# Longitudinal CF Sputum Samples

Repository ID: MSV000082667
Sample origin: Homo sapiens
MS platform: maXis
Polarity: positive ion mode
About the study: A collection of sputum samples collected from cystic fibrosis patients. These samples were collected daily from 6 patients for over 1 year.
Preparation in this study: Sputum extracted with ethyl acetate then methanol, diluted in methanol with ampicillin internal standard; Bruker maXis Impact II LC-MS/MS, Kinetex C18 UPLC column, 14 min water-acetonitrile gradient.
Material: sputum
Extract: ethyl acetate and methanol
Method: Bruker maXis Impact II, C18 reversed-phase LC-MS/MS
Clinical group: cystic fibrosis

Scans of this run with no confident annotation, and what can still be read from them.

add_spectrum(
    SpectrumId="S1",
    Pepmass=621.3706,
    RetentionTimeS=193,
    peaks=[(235.1187, 100, "C11H15N4O2+"), (437.2477, 43), (621.3737, 31, "C29H49N8O7+ precursor"), (201.1232, 30, "C9H17N2O3+"), (129.1012, 28, "C6H13N2O+"), (136.0755, 25, "C8H10NO+"), (207.1222, 25, "C9H19O5+"), (340.1941, 25), (306.1516, 21, "C9H20N7O5+"), (215.1380, 20, "C10H19N2O3+"), (233.1623, 18), (261.1583, 16, "C15H21N2O2+"), (350.1796, 16), (419.2269, 15, "C21H31N4O5+"), (249.1716, 15, "C15H23NO2+•"), (120.0819, 15), (209.1008, 15, "C8H17O6+"), (300.1486, 14, "C20H18N3+"), (236.1198, 13), (358.1667, 12), (284.1732, 12, "C15H20N6+•"), (263.1343, 12, "C9H19N4O5+"), (216.0995, 12), (132.0997, 12), (252.1411, 12), (243.1399, 12), (203.1137, 11, "C7H15N4O3+"), (490.2711, 11)]
)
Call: C29H49N8O7+; most likely C29H48N8O7 as [M+H]+. No structure assigned. Likely class: Polypeptides. This scan alone may not settle the call. Estimated probability 0.83.

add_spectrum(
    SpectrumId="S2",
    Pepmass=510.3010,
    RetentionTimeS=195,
    peaks=[(223.1545, 100, "C11H19N4O+"), (110.0711, 78, "C5H8N3+"), (251.1488, 75), (178.1329, 37, "C10H16N3+"), (361.1946, 27, "C14H27N5O6+•"), (242.1504, 25), (510.3033, 17, "C23H40N7O6+ precursor"), (136.0763, 13), (224.1574, 12), (243.1343, 11, "C12H15N6+"), (129.1007, 10), (120.0823, 9), (197.1269, 9), (344.1704, 9), (138.0647, 9), (362.1981, 8), (201.1230, 8, "C9H17N2O3+"), (252.1528, 7), (230.0746, 7), (116.0692, 7), (260.1618, 6, "C12H18N7+"), (179.1357, 6), (379.2085, 6, "C17H27N6O4+"), (226.1138, 6, "C5H16N5O5+"), (131.1175, 6, "C6H15N2O+"), (206.1312, 6), (86.0963, 5, "C5H12N+"), (111.0743, 5)]
)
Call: C23H40N7O6+; most likely C23H39N7O6 as [M+H]+. No structure assigned. Estimated probability 0.88.

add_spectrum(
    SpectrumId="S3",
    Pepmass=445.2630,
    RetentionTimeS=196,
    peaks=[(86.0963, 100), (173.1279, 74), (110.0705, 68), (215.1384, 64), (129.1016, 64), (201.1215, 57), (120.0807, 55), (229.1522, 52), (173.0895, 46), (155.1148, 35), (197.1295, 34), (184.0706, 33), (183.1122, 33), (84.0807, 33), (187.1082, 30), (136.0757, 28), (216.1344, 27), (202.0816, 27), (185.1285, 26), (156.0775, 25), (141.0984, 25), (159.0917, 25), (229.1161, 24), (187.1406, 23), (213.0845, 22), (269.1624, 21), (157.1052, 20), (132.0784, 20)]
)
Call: Fragments with one fitting formula: 173.1279 C8H17N2O2+, 159.0917 C10H11N2+, 136.0757 C8H10NO+, 129.1016 C6H13N2O+, 120.0807 C8H10N+, 110.0705 C5H8N3+, 86.0963 C5H12N+, 84.0807 C5H10N+. Commonly read as 159.0917 (tryptophan immonium), 136.0757 (tyrosine immonium), 120.0807 (phenylalanine immonium), though other structures fit. Formula: undetermined. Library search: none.

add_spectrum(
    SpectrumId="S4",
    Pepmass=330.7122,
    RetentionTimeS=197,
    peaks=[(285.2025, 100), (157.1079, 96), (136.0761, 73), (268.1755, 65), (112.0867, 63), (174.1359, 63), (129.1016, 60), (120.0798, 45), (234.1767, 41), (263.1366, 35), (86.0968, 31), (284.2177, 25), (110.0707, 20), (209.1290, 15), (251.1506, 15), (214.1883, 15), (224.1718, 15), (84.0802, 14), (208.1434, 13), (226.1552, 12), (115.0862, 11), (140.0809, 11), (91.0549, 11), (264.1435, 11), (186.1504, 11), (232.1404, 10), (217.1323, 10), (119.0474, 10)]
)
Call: Fragments with one fitting formula: 129.1016 C6H13N2O+, 115.0862 C5H11N2O+, 112.0867 C5H10N3+, 110.0707 C5H8N3+, 84.0802 C5H10N+. Commonly read as 110.0707 (histidine immonium), though other structures fit. Formula: undetermined. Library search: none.

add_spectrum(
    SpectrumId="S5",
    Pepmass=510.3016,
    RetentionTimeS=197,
    peaks=[(223.1539, 100), (110.0709, 88, "C5H8N3+"), (251.1491, 69), (178.1339, 31, "C10H16N3+"), (120.0802, 29, "C8H10N+"), (361.1965, 29, "C17H25N6O3+"), (510.3002, 27, "C23H40N7O6+ precursor"), (136.0750, 27, "C8H10NO+"), (201.1216, 21), (242.1497, 15, "C11H20N3O3+"), (129.1017, 14, "C6H13N2O+"), (224.1564, 12), (132.1018, 9, "C6H14NO2+"), (229.1163, 9), (197.1279, 9, "C10H17N2O2+"), (243.1296, 8, "C6H19N4O6+"), (252.1504, 8), (362.1862, 7), (234.1218, 7), (183.1136, 7), (86.0967, 7, "C5H12N+"), (230.0780, 6, "C9H8N7O+"), (233.1398, 6, "C12H17N4O+"), (84.0445, 6, "C4H6NO+"), (171.0737, 6), (187.1081, 6, "C8H15N2O3+"), (166.0602, 6, "C7H8N3O2+"), (182.0782, 6)]
)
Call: C23H40N7O6+; most likely C23H39N7O6 as [M+H]+. No structure assigned. Estimated probability 0.72.

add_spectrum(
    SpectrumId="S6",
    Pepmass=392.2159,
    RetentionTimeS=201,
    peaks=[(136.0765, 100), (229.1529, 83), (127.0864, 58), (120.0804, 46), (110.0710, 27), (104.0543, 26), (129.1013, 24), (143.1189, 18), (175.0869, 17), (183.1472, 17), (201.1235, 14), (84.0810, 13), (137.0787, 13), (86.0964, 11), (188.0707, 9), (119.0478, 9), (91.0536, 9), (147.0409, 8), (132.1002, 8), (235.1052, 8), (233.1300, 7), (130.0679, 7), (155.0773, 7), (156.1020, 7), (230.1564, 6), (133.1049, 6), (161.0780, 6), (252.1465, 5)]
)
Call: Ion formula probably C20H30N3O5+. This scan alone may not settle the call.

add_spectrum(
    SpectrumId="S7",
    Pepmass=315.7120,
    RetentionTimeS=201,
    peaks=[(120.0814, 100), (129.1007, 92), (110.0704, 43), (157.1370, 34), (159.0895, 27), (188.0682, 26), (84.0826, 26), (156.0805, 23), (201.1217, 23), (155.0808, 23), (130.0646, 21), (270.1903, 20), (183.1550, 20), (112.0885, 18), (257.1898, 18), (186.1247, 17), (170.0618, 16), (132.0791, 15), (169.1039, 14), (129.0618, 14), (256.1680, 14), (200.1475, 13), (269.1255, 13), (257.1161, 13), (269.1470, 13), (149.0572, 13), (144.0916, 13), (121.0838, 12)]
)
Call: Formula: undetermined. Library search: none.

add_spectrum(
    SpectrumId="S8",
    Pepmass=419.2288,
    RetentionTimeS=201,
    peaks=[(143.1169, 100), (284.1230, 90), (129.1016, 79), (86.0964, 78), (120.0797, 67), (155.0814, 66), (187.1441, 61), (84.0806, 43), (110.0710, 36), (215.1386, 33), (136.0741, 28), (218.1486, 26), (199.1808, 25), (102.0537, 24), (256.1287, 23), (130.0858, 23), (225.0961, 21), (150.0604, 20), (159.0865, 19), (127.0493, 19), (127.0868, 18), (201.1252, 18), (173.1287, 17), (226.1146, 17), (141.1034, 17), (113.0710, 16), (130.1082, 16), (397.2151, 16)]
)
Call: Fragments with one fitting formula: 155.0814 C7H11N2O2+, 130.0858 C6H12NO2+, 129.1016 C6H13N2O+, 127.0493 C5H7N2O2+, 113.0710 C5H9N2O+, 110.0710 C5H8N3+, 86.0964 C5H12N+, 84.0806 C5H10N+. Commonly read as 110.0710 (histidine immonium), 86.0964 (leucine or isoleucine immonium), 84.0806 (lysine or pipecolate immonium), though other structures fit. Formula: undetermined. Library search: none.

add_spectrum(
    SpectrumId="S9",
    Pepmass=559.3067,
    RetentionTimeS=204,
    peaks=[(201.1229, 100, "C9H17N2O3+"), (229.1171, 39, "C10H17N2O4+"), (197.1283, 21, "C10H17N2O2+"), (357.1735, 20), (101.0717, 14), (202.1246, 14), (356.1248, 13), (199.0886, 11), (120.0813, 10, "C8H10N+"), (313.1858, 10), (358.1673, 9), (227.0889, 9, "C7H11N6O3+"), (86.0953, 9, "C5H12N+"), (246.1444, 9, "C10H20N3O4+"), (196.1414, 8), (225.1219, 7, "C11H17N2O3+"), (215.1398, 7), (129.1051, 7), (84.0436, 6, "C4H6NO+"), (187.1444, 6, "C9H19N2O2+"), (110.0715, 6, "C5H8N3+"), (173.1290, 6), (155.0812, 6, "C7H11N2O2+"), (214.1537, 6, "C10H20N3O2+"), (200.1403, 5), (156.1052, 5), (230.1200, 5), (183.1104, 5)]
)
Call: C24H43N6O9+; most likely C24H42N6O9 as [M+H]+. No structure assigned. Estimated probability 0.72.

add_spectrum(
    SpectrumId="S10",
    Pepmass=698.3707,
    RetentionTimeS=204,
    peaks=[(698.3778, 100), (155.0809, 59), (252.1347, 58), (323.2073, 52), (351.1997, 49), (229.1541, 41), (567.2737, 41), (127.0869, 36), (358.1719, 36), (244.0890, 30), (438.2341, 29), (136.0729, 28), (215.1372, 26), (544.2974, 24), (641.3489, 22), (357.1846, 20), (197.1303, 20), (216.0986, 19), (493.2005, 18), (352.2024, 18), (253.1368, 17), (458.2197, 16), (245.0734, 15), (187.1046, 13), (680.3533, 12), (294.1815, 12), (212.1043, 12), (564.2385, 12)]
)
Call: Fragments with one fitting formula: 155.0809 C7H11N2O2+. Formula: undetermined. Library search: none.

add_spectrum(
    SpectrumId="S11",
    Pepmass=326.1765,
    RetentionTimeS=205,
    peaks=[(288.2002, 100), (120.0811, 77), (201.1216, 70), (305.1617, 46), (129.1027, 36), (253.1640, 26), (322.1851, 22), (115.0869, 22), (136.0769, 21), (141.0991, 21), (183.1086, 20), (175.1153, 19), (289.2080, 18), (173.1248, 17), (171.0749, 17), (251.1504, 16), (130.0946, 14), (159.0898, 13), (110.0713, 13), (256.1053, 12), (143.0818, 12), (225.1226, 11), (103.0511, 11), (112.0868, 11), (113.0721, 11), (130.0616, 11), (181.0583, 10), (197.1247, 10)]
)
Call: Fragments with one fitting formula: 112.0868 C5H10N3+, 110.0713 C5H8N3+. Formula: undetermined. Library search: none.

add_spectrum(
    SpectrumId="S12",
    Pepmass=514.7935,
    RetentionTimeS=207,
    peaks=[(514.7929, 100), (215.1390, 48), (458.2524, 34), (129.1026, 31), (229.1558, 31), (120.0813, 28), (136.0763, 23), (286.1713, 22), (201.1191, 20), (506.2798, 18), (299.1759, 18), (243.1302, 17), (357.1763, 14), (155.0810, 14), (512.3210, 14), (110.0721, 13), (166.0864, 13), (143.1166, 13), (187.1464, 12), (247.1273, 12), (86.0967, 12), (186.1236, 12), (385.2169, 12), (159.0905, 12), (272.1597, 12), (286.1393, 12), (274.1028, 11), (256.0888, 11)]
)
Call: Fragments with one fitting formula: 155.0810 C7H11N2O2+, 86.0967 C5H12N+. Commonly read as 86.0967 (leucine or isoleucine immonium), though other structures fit. Formula: undetermined. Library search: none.

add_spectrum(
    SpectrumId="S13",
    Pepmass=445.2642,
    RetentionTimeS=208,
    peaks=[(173.0917, 100, "C7H13N2O3+"), (201.0861, 71, "C8H13N2O4+"), (86.0961, 55, "C5H12N+"), (102.0547, 49, "C4H8NO2+"), (110.0713, 38, "C5H8N3+"), (129.1030, 30), (215.1389, 27, "C10H19N2O3+"), (155.0814, 24, "C7H11N2O2+"), (120.0814, 24, "C8H10N+"), (201.1234, 20, "C9H17N2O3+"), (132.1006, 19, "C6H14NO2+"), (136.0764, 17), (226.1189, 16), (240.1387, 14), (174.0936, 14), (175.0716, 14, "C6H11N2O4+"), (84.0444, 13, "C4H6NO+"), (229.1161, 13), (268.1412, 13, "C13H20N2O4+•"), (245.1851, 12, "C12H25N2O3+"), (173.1270, 12, "C8H17N2O2+"), (197.1285, 12, "C10H17N2O2+"), (202.0867, 11), (209.0941, 11, "C13H11N3+•"), (187.1066, 11, "C8H15N2O3+"), (287.1336, 11, "C11H19N4O5+"), (159.0910, 11, "C10H11N2+"), (157.1367, 11)]
)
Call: C20H37N4O7+; most likely C20H36N4O7 as [M+H]+. No structure assigned. Estimated probability 0.90.

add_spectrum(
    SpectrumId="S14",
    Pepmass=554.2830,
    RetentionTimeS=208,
    peaks=[(173.1287, 100, "C8H17N2O2+"), (201.1238, 40), (120.0802, 32, "C8H10N+"), (189.0849, 32), (267.1335, 23, "C13H19N2O4+"), (166.0848, 21), (270.1444, 19, "C12H20N3O4+"), (86.0960, 18, "C5H12N+"), (129.1024, 16, "C6H13N2O+"), (147.1125, 14, "C6H15N2O2+"), (318.1454, 14, "C18H22O5+•"), (136.0763, 13), (354.1671, 13, "C18H26O7+•"), (496.3589, 12), (227.0997, 12), (229.1550, 11, "C11H21N2O3+"), (116.0703, 10, "C5H10NO2+"), (159.0932, 10), (110.0725, 9), (171.0761, 9, "C7H11N2O3+"), (371.1933, 9), (249.1208, 8), (284.1247, 8), (174.1326, 8), (336.1577, 8), (218.1483, 7, "C9H20N3O3+"), (161.0921, 7, "C6H13N2O3+"), (229.1197, 7)]
)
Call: C25H40N5O9+; most likely C25H39N5O9 as [M+H]+. No structure assigned. Estimated probability 0.79.

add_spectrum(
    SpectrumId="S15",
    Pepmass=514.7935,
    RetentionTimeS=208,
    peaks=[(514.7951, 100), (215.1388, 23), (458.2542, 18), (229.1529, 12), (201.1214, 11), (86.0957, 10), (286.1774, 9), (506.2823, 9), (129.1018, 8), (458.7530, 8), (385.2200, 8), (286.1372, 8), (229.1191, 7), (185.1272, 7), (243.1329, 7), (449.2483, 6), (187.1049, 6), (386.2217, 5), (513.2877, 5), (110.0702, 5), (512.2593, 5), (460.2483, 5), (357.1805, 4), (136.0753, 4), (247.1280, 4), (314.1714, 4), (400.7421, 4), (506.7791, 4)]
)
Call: Fragments with one fitting formula: 136.0753 C8H10NO+, 129.1018 C6H13N2O+, 86.0957 C5H12N+. Commonly read as 136.0753 (tyrosine immonium), 86.0957 (leucine or isoleucine immonium), though other structures fit. Formula: undetermined. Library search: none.

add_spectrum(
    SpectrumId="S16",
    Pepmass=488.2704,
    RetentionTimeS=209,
    peaks=[(201.1230, 100, "C9H17N2O3+"), (245.0765, 85, "C9H13N2O6+"), (243.1333, 60, "C11H19N2O4+"), (215.1382, 54, "C10H19N2O3+"), (244.0918, 50, "C9H14N3O5+"), (242.1499, 47, "C11H20N3O3+"), (229.1178, 34, "C10H17N2O4+"), (245.1847, 26, "C12H25N2O3+"), (217.0812, 23, "C8H13N2O5+"), (357.1779, 23), (263.1391, 22, "C14H19N2O3+"), (120.0806, 20, "C8H10N+"), (129.1025, 19, "C6H13N2O+"), (260.1585, 19), (358.1586, 14, "C15H24N3O7+"), (133.0630, 14, "C7H7N3+•"), (229.1544, 13, "C11H21N2O3+"), (101.0710, 13, "C4H9N2O+"), (86.0955, 13, "C5H12N+"), (246.0775, 12), (202.1250, 12), (143.1186, 12), (132.1017, 12, "C6H14NO2+"), (312.1531, 12), (216.0960, 11), (197.1278, 10, "C10H17N2O2+"), (171.1125, 10, "C8H15N2O2+"), (294.1438, 10, "C14H20N3O4+")]
)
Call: C21H38N5O8+; most likely C21H37N5O8 as [M+H]+. No structure assigned. Estimated probability 0.89.

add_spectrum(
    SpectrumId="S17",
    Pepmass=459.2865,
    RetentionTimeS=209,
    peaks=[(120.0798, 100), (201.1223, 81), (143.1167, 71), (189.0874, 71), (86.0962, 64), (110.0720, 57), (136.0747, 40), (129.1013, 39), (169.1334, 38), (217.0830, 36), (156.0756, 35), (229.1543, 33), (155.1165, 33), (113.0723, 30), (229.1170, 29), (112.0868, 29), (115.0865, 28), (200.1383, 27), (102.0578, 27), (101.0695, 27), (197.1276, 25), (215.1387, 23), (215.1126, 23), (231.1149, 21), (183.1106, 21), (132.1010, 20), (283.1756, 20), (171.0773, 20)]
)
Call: Fragments with one fitting formula: 169.1334 C9H17N2O+, 115.0865 C5H11N2O+, 112.0868 C5H10N3+, 86.0962 C5H12N+. Commonly read as 86.0962 (leucine or isoleucine immonium), though other structures fit. Formula: undetermined. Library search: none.

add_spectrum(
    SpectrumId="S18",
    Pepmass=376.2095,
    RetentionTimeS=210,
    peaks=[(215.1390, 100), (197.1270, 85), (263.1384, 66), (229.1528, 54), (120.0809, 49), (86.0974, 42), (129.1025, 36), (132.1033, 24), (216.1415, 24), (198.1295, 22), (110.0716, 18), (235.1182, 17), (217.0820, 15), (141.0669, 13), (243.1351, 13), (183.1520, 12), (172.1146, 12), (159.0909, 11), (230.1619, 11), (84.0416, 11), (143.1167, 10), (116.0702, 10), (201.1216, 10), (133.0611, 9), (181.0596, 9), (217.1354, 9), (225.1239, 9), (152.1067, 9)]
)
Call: Fragments with one fitting formula: 159.0909 C10H11N2+, 152.1067 C9H14NO+, 120.0809 C8H10N+, 116.0702 C5H10NO2+. Commonly read as 120.0809 (phenylalanine immonium), though other structures fit. Formula: undetermined. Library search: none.

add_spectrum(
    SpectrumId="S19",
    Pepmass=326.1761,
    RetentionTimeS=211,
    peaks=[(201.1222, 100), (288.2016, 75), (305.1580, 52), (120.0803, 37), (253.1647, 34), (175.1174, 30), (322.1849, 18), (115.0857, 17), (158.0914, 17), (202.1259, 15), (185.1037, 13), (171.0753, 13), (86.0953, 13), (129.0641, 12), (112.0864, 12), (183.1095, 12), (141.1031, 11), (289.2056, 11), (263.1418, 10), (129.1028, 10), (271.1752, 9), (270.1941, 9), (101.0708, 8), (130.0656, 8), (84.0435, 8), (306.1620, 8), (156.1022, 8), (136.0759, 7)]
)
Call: Fragments with one fitting formula: 120.0803 C8H10N+, 112.0864 C5H10N3+, 101.0708 C4H9N2O+. Commonly read as 120.0803 (phenylalanine immonium), though other structures fit. Formula: undetermined. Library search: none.
